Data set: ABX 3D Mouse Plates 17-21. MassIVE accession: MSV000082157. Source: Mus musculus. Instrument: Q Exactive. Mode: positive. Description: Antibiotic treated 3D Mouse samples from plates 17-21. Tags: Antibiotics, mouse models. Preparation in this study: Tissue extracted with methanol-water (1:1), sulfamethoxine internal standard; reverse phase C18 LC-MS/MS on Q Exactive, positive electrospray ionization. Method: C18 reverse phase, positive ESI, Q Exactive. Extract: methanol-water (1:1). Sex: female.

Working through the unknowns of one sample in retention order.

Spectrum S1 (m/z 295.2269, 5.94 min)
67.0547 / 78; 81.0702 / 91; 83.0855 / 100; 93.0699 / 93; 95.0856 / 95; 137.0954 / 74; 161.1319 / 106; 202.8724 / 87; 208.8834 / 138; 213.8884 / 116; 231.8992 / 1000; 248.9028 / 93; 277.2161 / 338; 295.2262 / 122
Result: The ion is C18H31O3+. Much of the strong signal is not assigned to this ion.

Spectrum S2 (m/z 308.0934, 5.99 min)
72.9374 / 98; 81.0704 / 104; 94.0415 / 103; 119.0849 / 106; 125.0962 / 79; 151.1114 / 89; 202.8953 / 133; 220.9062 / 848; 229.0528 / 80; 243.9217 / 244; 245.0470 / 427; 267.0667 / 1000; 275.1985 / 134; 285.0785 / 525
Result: Small ions: 125.0962 C8H13O+, 119.0849 C9H11+, 81.0704 C6H9+.

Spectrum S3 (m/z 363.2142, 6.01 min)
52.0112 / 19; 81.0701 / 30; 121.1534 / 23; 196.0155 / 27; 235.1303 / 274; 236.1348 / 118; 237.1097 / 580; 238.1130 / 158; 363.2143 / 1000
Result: Likely formula C19H32O5 ([M+Na]+, ion C19H32NaO5+).
Peak assignments: 81.0701 C6H9+; 235.1303 C12H20NaO3+; 237.1097 C11H18NaO4+; 363.2143 C19H32NaO5+ (precursor)

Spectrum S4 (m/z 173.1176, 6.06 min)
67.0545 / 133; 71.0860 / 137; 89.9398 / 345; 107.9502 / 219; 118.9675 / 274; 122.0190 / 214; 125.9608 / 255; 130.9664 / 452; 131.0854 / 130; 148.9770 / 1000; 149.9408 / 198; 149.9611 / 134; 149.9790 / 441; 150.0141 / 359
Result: Tentative composition C9H17O3+. A better scan would help confirm this. Much of the strong signal is not assigned to this ion.

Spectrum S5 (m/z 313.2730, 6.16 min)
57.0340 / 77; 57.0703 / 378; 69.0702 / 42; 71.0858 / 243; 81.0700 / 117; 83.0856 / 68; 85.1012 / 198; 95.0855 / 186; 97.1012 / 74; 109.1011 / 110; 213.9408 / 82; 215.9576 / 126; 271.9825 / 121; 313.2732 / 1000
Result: Probably MG 16:0, C19H38O4, as [M+H-H2O]+.
Peak assignments: 57.0340 C3H5O+; 57.0703 C4H9+; 69.0702 C5H9+; 71.0858 C5H11+; 81.0700 C6H9+; 83.0856 C6H11+; 85.1012 C6H13+; 95.0855 C7H11+; 97.1012 C7H13+; 109.1011 C8H13+; 313.2732 C19H37O3+ (precursor)

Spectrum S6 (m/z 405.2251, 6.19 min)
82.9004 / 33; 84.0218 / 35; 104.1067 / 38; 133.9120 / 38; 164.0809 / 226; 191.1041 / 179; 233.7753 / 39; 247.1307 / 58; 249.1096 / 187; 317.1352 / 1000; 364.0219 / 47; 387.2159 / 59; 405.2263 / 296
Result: Tentative composition C21H34NaO6+.
Peak assignments: 191.1041 C10H16NaO2+; 247.1307 C13H20NaO3+; 249.1096 C12H18NaO4+; 317.1352 C16H22NaO5+; 387.2159 C21H32NaO5+; 405.2263 C21H34NaO6+ (precursor)

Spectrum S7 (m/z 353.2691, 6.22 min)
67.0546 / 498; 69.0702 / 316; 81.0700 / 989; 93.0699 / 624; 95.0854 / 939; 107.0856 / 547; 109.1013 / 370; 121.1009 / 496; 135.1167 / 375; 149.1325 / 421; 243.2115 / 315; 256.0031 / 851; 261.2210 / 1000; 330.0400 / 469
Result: Tentatively the lipid MG 18:3 (C21H36O4, [M+H]+).
Peak assignments: 67.0546 C5H7+; 69.0702 C5H9+; 81.0700 C6H9+; 93.0699 C7H9+; 95.0854 C7H11+; 107.0856 C8H11+; 109.1013 C8H13+; 121.1009 C9H13+; 135.1167 C10H15+; 149.1325 C11H17+; 243.2115 C18H27+; 261.2210 C18H29O+

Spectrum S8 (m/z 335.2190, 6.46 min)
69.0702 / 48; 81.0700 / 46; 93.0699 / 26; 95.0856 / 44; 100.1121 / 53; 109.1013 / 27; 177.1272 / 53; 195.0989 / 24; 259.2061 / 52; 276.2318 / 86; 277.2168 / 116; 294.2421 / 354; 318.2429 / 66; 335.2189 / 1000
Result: Tentative composition C18H32NaO4+.

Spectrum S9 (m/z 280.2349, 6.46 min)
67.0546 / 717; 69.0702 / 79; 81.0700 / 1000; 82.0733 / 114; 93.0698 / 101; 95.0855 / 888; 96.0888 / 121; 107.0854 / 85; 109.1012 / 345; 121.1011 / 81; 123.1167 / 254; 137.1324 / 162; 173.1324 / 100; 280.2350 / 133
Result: The ion is C18H31O2+. The selected precursor is its M+1 isotope peak.

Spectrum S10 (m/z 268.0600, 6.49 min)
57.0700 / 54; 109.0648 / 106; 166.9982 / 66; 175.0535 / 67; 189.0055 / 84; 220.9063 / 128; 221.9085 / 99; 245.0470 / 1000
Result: Small ions: 109.0648 C7H9O+, 57.0700 C4H9+.

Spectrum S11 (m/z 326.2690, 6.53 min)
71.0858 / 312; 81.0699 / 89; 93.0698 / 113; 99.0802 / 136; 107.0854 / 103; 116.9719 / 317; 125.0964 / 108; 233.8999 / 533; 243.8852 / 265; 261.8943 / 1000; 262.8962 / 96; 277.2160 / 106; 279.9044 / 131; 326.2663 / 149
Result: The ion is C19H36NO3+. A better scan would help confirm this. Much of the strong signal is not assigned to this ion.

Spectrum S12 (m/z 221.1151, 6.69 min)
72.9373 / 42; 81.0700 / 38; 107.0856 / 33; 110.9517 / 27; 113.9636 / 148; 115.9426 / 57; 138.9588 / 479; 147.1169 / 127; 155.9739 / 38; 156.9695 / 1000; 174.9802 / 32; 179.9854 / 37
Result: Likely inorganic or metal-containing ion.

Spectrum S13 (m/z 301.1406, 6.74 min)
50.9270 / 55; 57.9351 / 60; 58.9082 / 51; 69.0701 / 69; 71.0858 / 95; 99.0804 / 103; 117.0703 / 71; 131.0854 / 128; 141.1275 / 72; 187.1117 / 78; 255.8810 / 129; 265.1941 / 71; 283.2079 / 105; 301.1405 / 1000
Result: Tentative composition C16H22NaO4+. A better scan would help confirm this.
Peak assignments: 69.0701 C5H9+; 71.0858 C5H11+; 99.0804 C6H11O+; 117.0703 C9H9+; 131.0854 C10H11+; 141.1275 C9H17O+; 187.1117 C13H15O+; 301.1405 C16H22NaO4+ (precursor)

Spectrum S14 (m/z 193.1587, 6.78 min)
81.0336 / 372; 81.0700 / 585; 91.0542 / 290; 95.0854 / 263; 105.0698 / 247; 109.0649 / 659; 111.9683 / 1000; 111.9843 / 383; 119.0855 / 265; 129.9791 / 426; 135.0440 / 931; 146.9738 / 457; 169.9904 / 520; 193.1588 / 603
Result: The ion is C13H21O+.

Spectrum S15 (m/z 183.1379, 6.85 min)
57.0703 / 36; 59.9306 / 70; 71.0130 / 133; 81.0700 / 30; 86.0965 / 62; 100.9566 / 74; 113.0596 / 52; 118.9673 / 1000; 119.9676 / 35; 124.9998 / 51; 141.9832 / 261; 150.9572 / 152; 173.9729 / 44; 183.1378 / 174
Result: Tentative composition C11H19O2+. Much of the strong signal is not assigned to this ion.

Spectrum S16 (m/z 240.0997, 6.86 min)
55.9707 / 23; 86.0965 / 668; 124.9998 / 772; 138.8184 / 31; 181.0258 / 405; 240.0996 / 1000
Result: Tentatively C[N+](C)(C)CCOP(=O)(O)OCCC=O or a related isomer (C8H19NO5P, [M]+).
Peak assignments: 86.0965 C5H12N+; 124.9998 C2H6O4P+; 181.0258 C5H10O5P+; 240.0996 C8H19NO5P+ (precursor)
Candidates, with the chance of each: Glycero-3-phosphocholine, C[N+](C)(C)CCOP(=O)([O-])OCC(O)CO as [M+H-H2O]+ 30%; C[N+](C)(C)CCOP(=O)(O)OCCC=O as [M]+ 21%; C[N+](C)(C)CCOP(=O)([O-])OCC1CO1 as [M+H]+ 6%; 2-oxopropyl 2-(trimethylazaniumyl)ethyl phosphate, CC(=O)COP(=O)([O-])OCC[N+](C)(C)C as [M]+ 6%; something else 37%

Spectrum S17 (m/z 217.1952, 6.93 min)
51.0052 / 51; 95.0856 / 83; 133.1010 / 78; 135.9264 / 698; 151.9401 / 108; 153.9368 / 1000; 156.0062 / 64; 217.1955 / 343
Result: The ion is C16H25+. A better scan would help confirm this. Much of the strong signal is not assigned to this ion.

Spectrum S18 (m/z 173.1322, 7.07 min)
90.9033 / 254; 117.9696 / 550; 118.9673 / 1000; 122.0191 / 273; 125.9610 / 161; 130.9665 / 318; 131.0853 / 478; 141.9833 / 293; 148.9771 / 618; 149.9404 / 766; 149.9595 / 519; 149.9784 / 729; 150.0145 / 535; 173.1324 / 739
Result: The ion is C13H17+. A better scan would help confirm this. Much of the strong signal is not assigned to this ion.

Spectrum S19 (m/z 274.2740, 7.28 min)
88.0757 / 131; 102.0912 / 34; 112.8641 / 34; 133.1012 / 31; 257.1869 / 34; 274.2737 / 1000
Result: The ion is C16H36NO2+.
Peak assignments: 88.0757 C4H10NO+; 102.0912 C5H12NO+; 274.2737 C16H36NO2+ (precursor)
Candidates, with the chance of each: Palmitic acid, CCCCCCCCCCCCCCCC(=O)O as [M+NH4]+ 30%; Lauryldiethanolamine, CCCCCCCCCCCCN(CCO)CCO as [M+H]+ 10%; something else 60%

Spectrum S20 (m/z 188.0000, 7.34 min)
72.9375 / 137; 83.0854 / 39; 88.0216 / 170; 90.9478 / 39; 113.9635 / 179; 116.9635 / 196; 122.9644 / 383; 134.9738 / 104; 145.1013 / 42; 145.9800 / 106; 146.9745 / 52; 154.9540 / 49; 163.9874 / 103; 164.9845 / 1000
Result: Likely inorganic or metal-containing ion.

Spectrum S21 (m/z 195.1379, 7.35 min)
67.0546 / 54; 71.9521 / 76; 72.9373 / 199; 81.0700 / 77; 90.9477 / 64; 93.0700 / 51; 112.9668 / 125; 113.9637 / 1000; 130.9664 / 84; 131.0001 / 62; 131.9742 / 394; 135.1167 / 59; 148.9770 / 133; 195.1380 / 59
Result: Likely formula C12H18O2 ([M+H]+, ion C12H19O2+). Much of the strong signal is not assigned to this ion.

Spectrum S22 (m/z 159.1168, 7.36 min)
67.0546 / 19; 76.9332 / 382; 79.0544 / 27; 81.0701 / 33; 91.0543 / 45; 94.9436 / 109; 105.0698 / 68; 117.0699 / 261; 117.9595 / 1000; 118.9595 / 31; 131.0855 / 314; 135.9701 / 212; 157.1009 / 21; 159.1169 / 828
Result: The ion is C12H15+. Much of the strong signal is not assigned to this ion.

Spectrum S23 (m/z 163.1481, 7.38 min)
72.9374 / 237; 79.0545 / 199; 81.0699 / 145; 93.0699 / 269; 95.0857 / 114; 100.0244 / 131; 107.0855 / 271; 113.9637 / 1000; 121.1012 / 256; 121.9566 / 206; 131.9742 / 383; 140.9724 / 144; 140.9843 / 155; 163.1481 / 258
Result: Tentative composition C12H19+. Much of the strong signal is not assigned to this ion.

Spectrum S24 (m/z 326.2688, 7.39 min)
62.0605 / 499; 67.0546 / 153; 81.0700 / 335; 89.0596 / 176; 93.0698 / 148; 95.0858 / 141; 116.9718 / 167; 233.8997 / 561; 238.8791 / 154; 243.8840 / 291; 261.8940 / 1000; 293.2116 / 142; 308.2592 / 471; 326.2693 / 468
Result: The ion is C19H36NO3+. A better scan would help confirm this.
Peak assignments: 62.0605 C2H8NO+; 67.0546 C5H7+; 81.0700 C6H9+; 93.0698 C7H9+; 95.0858 C7H11+; 308.2592 C19H34NO2+; 326.2693 C19H36NO3+ (precursor)

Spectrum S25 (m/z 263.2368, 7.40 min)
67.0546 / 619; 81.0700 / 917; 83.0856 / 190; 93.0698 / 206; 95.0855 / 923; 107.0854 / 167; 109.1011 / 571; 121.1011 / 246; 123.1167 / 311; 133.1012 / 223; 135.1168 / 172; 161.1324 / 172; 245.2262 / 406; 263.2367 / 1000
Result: The ion is C18H31O+.
Peak assignments: 67.0546 C5H7+; 81.0700 C6H9+; 83.0856 C6H11+; 93.0698 C7H9+; 95.0855 C7H11+; 107.0854 C8H11+; 109.1011 C8H13+; 121.1011 C9H13+; 123.1167 C9H15+; 133.1012 C10H13+; 135.1168 C10H15+; 161.1324 C12H17+; 245.2262 C18H29+; 263.2367 C18H31O+ (precursor)

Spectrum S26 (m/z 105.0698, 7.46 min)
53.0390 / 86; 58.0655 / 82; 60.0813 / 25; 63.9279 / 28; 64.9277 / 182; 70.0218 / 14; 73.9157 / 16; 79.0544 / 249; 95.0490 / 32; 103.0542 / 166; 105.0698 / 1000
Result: The ion is C8H9+.

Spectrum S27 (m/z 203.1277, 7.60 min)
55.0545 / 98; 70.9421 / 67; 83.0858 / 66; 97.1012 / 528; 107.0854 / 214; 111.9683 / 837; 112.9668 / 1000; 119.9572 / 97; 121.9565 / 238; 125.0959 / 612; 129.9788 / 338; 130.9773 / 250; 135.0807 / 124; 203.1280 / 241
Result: The ion is C10H19O4+. A better scan would help confirm this. Much of the strong signal is not assigned to this ion.

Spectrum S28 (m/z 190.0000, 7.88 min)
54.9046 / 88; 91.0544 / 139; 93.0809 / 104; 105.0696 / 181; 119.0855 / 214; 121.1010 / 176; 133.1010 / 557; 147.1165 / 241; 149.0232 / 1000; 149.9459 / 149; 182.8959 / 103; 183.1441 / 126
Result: No annotation.

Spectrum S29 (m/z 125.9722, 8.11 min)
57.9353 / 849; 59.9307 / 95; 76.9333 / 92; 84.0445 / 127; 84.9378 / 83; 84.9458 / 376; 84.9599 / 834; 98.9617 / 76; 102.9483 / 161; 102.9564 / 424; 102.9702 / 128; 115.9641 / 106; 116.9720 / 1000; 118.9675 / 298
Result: Likely inorganic or metal-containing ion.
